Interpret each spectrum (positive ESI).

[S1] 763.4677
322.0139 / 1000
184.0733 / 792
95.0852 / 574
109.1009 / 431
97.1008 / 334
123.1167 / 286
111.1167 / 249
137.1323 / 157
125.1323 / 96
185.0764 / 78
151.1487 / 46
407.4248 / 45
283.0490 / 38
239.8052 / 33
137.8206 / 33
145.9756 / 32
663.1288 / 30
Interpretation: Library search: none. Formula: undetermined. By mass alone: 123.1167 C9H15+, 111.1167 C8H15+, 109.1009 C8H13+, 97.1008 C7H13+, 95.0852 C7H11+. Eluted at 64.1 min.

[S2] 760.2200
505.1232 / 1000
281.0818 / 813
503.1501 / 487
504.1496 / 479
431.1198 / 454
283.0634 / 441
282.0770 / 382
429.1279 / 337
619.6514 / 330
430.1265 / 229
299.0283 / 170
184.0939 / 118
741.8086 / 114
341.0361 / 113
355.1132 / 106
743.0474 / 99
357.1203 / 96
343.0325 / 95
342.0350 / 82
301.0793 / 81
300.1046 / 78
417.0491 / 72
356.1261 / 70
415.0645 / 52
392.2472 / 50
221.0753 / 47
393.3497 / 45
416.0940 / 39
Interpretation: Reads as siloxane background ion. This scan alone may not settle the call. (p = 0.93). Eluted at 64.1 min.

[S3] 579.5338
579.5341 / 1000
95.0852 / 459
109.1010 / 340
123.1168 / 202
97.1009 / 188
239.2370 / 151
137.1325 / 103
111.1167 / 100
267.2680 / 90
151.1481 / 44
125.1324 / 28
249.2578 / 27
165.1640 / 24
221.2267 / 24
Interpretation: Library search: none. Formula: undetermined. By mass alone: 137.1325 C10H17+, 123.1168 C9H15+, 109.1010 C8H13+, 97.1009 C7H13+, 95.0852 C7H11+. Eluted at 64.2 min.

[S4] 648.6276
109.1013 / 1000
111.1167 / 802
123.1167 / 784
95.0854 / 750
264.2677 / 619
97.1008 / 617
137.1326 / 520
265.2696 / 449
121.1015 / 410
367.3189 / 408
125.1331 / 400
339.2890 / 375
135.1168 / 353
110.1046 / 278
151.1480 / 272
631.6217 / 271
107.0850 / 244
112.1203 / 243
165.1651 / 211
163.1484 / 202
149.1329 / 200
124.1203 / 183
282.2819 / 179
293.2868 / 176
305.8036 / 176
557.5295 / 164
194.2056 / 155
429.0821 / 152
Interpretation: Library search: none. Formula: undetermined. By mass alone: 123.1167 C9H15+, 111.1167 C8H15+, 109.1013 C8H13+, 97.1008 C7H13+, 95.0854 C7H11+. Eluted at 64.6 min.

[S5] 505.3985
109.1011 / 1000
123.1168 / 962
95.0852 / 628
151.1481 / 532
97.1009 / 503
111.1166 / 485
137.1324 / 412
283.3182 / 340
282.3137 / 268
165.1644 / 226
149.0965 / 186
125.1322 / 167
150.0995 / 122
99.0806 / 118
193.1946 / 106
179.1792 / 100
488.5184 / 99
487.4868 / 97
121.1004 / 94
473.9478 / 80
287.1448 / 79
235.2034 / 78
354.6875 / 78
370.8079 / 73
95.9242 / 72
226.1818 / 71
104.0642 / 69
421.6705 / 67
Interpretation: Reads as siloxane background ion. This scan alone may not settle the call. (p = 0.93). Eluted at 64.7 min.

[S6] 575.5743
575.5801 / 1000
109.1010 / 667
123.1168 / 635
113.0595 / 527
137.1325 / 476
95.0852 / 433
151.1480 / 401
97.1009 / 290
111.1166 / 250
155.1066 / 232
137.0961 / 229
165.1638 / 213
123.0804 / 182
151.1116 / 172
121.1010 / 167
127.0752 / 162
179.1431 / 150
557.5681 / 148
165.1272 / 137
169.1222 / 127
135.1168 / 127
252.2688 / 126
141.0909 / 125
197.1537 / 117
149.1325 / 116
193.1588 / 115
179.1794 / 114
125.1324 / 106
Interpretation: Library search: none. Formula: undetermined. By mass alone: 151.1480 C11H19+, 137.1325 C10H17+, 123.1168 C9H15+, 109.1010 C8H13+, 95.0852 C7H11+. Eluted at 64.7 min.

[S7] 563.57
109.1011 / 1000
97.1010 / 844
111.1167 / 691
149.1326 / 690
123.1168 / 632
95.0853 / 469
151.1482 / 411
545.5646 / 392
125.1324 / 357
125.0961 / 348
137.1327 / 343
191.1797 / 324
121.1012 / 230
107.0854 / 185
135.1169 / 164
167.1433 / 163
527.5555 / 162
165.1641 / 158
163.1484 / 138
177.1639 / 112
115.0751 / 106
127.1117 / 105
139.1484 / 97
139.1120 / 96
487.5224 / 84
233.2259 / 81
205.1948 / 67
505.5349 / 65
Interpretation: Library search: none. Formula: undetermined. By mass alone: 149.1326 C11H17+, 123.1168 C9H15+, 111.1167 C8H15+, 109.1011 C8H13+, 97.1010 C7H13+. Eluted at 64.8 min.

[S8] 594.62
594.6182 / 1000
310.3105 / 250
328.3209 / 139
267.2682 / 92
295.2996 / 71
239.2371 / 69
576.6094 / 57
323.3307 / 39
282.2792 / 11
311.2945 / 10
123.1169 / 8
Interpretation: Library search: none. Formula: undetermined. Eluted at 64.8 min.

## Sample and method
Sample origin: Homo sapiens
Instrument: LTQ Orbitrap Velos
Sample: material: primary human microvascular endothelial cells; time: 48 h; extract: MPLEx chloroform phase (lipids); treatment: icMERS-CoV infection; method: lipidomics, positive mode, HSS T3 column, LTQ Orbitrap Velos
Title: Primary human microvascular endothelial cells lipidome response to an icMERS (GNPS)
